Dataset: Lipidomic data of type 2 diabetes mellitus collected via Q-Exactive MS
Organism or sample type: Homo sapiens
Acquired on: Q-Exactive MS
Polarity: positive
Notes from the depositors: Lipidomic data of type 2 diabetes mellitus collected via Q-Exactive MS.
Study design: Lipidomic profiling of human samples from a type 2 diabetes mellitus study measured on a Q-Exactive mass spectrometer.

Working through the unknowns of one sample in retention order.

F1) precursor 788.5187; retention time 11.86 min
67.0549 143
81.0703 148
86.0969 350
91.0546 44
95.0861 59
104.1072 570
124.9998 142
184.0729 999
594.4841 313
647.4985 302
Ion formula probably C45H75NO8P+. A better scan would help confirm this.
Peak formulas, by exact mass: 67.0549: C5H7+ | 81.0703: C6H9+ | 86.0969: C5H12N+ | 91.0546: C7H7+ | 95.0861: C7H11+ | 104.1072: C5H14NO+ | 124.9998: C2H6O4P+ | 184.0729: C5H15NO4P+

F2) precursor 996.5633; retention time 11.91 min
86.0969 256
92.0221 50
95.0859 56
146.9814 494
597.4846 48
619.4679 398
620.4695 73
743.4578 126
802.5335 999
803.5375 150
Small ions: 95.0859 C7H11+, 86.0969 C5H12N+.

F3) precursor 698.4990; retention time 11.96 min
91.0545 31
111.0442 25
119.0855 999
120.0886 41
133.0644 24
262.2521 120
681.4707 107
Likely formula C42H64O7 ([M+NH4]+, ion C42H68NO7+).
Peak formulas, by exact mass: 119.0855: C9H11+
Structure candidates for C42H64O7 [M+NH4]+, most likely first: CCCCCCCCCCCCCCCCCC(=O)OCC(O)C1OC(c2ccc(C)c(C)c2)OC2COC(c3ccc(C)c(C)c3)OC21: 21% | other: 79%

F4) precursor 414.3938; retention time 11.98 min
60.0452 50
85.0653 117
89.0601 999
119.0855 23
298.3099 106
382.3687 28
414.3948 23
Ion formula probably C25H52NO3+.
Peak formulas, by exact mass: 60.0452: C2H6NO+ | 85.0653: C5H9O+ | 414.3948: precursor

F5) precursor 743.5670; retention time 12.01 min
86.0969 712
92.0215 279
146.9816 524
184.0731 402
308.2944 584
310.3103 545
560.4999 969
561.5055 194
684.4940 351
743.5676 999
Composition C39H81N2NaO7P+; not identified further. A better scan would help confirm this.
Peak formulas, by exact mass: 86.0969: C5H12N+ | 146.9816: C2H5NaO4P+ | 310.3103: C20H40NO+ | 684.4940: C36H72NNaO7P+ (C3H9N lost) | 743.5676: precursor

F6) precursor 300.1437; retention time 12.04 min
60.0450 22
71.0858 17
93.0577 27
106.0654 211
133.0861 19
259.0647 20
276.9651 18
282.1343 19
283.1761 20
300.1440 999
Ion formula probably C14H22NO6+. This spectrum alone may not be enough to confirm it.
Peak formulas, by exact mass: 60.0450: C2H6NO+ | 71.0858: C5H11+ | 93.0577: C6H7N+• | 106.0654: C7H8N+ (C7H14O6 lost) | 133.0861: C6H13O3+ (C8H9NO3 lost) | 282.1343: C14H20NO5+ (H2O lost) | 300.1440: precursor

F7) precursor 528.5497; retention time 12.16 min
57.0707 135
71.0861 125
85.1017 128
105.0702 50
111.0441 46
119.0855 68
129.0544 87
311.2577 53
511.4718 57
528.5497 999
Likely formula C37H69N ([M+H]+, ion C37H70N+).
Peak formulas, by exact mass: 57.0707: C4H9+ | 71.0861: C5H11+ | 85.1017: C6H13+ | 105.0702: C8H9+ | 119.0855: C9H11+ | 528.5497: precursor
Structure candidates for C37H69N [M+H]+, most likely first: CCCCCCCCCCCCCCCCCCNCCCCCCCCCCCCCc1ccccc1 (in silico): 6% | CCCCCCCCCCCCCCCCCCN(C)CCCCCCCCCCCCc1ccccc1 (in silico): 4% | other: 90%

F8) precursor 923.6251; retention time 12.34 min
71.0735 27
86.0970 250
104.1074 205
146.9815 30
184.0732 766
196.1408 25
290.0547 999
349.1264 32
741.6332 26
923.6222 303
Ion formula probably C54H88N2O8P+. Another ion of the same compound would help confirm this.
Peak formulas, by exact mass: 86.0970: C5H12N+ | 104.1074: C5H14NO+ | 184.0732: C5H15NO4P+ | 923.6222: precursor

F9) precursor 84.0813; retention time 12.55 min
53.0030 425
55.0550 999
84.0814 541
Ion formula probably C5H10N+.
Peak formulas, by exact mass: 55.0550: C4H7+ (CH3N lost) | 84.0814: precursor

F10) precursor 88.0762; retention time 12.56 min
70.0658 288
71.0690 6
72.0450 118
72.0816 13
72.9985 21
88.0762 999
Likely formula C4H9NO ([M+H]+, ion C4H10NO+).
Peak formulas, by exact mass: 70.0658: C4H8N+ (H2O lost) | 72.0450: C3H6NO+ (CH4 lost) | 88.0762: precursor

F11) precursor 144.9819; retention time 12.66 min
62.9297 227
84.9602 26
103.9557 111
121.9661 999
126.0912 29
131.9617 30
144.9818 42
Reads as inorganic or metal-containing ion.

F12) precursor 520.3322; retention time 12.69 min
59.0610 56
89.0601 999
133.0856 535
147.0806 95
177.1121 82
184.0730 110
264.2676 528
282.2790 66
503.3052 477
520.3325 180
[M+NH4]+ of C22H46O12, probably undecaethylene glycol, OCCOCCOCCOCCOCCOCCOCCOCCOCCOCCOCCO.
Peak formulas, by exact mass: 89.0601: C4H9O2+ | 133.0856: C6H13O3+ | 147.0806: C10H11O+ | 177.1121: C8H17O4+ | 184.0730: C9H12O4+• | 282.2790: C18H36NO+ | 520.3325: precursor
Structure candidates for C22H46O12 [M+NH4]+, most likely first: undecaethylene glycol, OCCOCCOCCOCCOCCOCCOCCOCCOCCOCCOCCO: 81% | other: 19%

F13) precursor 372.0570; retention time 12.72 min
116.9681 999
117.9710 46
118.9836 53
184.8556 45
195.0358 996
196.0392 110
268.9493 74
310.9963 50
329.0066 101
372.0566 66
Candidate ion formulas, none certain: C16H16FKN3O2S+ (66% of fragment height). Top candidate: [M+K]+ of C16H16FN3O2S.

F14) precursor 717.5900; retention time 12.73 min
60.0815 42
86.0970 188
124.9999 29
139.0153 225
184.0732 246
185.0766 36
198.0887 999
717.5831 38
Likely formula C40H82N2O6P ([M]+, ion C40H82N2O6P+).
Peak formulas, by exact mass: 60.0815: C3H10N+ | 86.0970: C5H12N+ | 139.0153: C3H8O4P+ | 184.0732: C5H15NO4P+ | 198.0887: C6H17NO4P+

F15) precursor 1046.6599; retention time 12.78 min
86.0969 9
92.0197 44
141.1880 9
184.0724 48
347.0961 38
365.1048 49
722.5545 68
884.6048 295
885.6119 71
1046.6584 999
Composition C52H97NNaO18+; not identified further.
